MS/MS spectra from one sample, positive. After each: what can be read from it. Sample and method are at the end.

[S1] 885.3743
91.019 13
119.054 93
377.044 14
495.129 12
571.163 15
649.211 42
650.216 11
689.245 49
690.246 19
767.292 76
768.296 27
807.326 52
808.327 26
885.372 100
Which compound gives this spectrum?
Best ion formula, uncertain: C42H61O20+. This ion alone may not settle the call. Eluted at 6.6 min.

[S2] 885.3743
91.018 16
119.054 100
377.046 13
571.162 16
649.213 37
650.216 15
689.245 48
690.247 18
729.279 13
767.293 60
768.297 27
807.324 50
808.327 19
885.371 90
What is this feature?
Best ion formula, uncertain: C42H61O20+. This ion alone may not settle the call. Eluted at 6.6 min.

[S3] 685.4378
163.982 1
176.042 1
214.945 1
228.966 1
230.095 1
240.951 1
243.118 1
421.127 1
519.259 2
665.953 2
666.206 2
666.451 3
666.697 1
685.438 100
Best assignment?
Best ion formula, uncertain: C42H63NaO4P+. This ion alone may not settle the call. Eluted at 6.9 min.

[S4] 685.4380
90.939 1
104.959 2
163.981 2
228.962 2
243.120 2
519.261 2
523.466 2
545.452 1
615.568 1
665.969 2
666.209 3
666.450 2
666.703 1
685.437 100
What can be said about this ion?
Best ion formula, uncertain: C42H63NaO4P+. This ion alone may not settle the call. Eluted at 6.9 min.

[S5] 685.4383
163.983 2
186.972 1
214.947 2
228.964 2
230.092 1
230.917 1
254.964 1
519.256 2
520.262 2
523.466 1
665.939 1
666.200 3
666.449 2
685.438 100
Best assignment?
Best ion formula, uncertain: C42H63NaO4P+. This ion alone may not settle the call. Eluted at 6.9 min.

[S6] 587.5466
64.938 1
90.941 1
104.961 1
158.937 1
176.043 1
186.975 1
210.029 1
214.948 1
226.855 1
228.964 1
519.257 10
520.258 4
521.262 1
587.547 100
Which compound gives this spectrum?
Likely inorganic or metal-containing ion. A better scan would help confirm this. Eluted at 7.1 min.

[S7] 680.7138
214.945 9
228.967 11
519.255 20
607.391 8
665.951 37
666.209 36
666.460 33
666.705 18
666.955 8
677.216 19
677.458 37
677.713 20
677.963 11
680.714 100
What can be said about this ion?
Likely inorganic or metal-containing ion. A better scan would help confirm this. Eluted at 7.1 min.

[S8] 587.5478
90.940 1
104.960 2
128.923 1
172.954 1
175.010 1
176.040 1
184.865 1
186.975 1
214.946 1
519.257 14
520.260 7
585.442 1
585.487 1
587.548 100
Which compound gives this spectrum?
Likely inorganic or metal-containing ion. A better scan would help confirm this. Eluted at 7.1 min.

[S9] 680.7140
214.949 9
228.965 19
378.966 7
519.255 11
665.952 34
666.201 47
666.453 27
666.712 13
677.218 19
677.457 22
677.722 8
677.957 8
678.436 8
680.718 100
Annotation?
Likely inorganic or metal-containing ion. A better scan would help confirm this. Eluted at 7.1 min.

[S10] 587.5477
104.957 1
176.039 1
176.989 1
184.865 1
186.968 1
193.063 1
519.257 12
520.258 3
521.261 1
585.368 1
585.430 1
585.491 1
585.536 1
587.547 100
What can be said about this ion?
Likely inorganic or metal-containing ion. A better scan would help confirm this. Eluted at 7.1 min.

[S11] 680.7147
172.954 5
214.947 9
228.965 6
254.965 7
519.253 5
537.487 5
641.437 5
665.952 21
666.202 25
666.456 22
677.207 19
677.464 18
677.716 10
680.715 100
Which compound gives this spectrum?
Likely inorganic or metal-containing ion. A better scan would help confirm this. Eluted at 7.1 min.

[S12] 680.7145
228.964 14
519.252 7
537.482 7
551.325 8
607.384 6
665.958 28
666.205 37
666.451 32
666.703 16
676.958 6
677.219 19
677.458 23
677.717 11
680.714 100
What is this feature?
Likely inorganic or metal-containing ion. A better scan would help confirm this. Eluted at 7.2 min.

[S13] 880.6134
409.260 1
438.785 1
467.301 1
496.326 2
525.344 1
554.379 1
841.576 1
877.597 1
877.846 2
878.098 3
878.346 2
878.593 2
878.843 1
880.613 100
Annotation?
No annotation. Eluted at 7.4 min.

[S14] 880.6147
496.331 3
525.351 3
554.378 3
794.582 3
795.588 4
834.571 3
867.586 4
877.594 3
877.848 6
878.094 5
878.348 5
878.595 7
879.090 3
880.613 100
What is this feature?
Mass differences fit C2H6O to 834.571. Eluted at 8.1 min.

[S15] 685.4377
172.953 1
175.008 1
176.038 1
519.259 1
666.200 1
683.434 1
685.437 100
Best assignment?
Best ion formula, uncertain: C42H63NaO4P+. This ion alone may not settle the call. Eluted at 8.1 min.

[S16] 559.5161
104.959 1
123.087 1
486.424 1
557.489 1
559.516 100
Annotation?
Likely inorganic or metal-containing ion. A better scan would help confirm this. Eluted at 8.6 min.

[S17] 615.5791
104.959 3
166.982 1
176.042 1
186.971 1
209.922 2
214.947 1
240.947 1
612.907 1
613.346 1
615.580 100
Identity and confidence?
Likely inorganic or metal-containing ion. Eluted at 9.0 min.

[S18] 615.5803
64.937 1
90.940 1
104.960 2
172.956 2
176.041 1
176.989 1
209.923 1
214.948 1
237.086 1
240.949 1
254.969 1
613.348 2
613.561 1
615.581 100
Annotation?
Likely inorganic or metal-containing ion. A better scan would help confirm this. Eluted at 9.0 min.

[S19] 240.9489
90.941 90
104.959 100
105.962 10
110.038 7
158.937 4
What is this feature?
Likely inorganic or metal-containing ion. Eluted at 9.3 min.

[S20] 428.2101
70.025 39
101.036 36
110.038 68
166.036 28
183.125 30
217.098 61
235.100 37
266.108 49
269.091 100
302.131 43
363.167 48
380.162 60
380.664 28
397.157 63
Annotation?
Probably not a sample metabolite as such: calcium adduct ion, CaC17H39NO6Cl+. Eluted at 9.5 min.

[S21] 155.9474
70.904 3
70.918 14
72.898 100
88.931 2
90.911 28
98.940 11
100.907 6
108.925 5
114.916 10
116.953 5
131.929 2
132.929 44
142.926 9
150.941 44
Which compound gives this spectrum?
Likely inorganic or metal-containing ion. Eluted at 9.5 min.

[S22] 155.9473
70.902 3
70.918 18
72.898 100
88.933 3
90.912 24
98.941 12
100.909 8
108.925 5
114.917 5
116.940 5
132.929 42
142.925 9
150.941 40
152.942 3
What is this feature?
Likely inorganic or metal-containing ion. Eluted at 9.5 min.

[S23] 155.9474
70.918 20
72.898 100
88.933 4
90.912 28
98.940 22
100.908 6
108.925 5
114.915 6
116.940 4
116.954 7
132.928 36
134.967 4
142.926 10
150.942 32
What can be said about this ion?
Likely inorganic or metal-containing ion. Eluted at 9.5 min.

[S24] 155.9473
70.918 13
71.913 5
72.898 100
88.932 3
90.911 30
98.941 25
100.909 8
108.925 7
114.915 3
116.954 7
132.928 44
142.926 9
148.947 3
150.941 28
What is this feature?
Likely inorganic or metal-containing ion. Eluted at 9.5 min.

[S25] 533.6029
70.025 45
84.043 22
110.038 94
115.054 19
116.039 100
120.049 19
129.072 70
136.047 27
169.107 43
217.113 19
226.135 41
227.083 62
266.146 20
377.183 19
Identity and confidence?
Low-mass fragments fit 115.054 C9H7+. Eluted at 9.6 min.

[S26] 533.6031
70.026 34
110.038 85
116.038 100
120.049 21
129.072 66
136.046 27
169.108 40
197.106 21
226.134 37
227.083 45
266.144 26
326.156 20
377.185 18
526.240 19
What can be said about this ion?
Low-mass fragments fit 169.108 C7H13N4O+. Eluted at 9.7 min.

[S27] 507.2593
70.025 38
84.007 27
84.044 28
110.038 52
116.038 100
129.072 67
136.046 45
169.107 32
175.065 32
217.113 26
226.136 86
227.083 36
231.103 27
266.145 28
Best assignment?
Low-mass fragments fit 84.044 C4H6NO+, 84.007 C3H2NO2+. Often a marker: 84.044 (glutamate or glutamine fragment); isomers are possible. Eluted at 9.7 min.

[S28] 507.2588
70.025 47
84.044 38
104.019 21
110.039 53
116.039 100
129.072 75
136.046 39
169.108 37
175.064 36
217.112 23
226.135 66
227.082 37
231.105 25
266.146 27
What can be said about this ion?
Low-mass fragments fit 169.108 C7H13N4O+, 84.044 C4H6NO+. Often a marker: 84.044 (glutamate or glutamine fragment); isomers are possible. Eluted at 9.7 min.

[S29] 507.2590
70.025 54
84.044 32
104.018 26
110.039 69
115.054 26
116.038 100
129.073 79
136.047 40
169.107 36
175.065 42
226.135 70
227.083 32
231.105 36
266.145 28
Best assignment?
Low-mass fragments fit 115.054 C9H7+, 84.044 C4H6NO+. Often a marker: 84.044 (glutamate or glutamine fragment); isomers are possible. Eluted at 9.7 min.

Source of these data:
Source: Paenibacillus
Acquired on: impact HD
Time: 48 h
Material: bacterial culture extract
Medium: BHI
Treatment: coffee extract
Dataset: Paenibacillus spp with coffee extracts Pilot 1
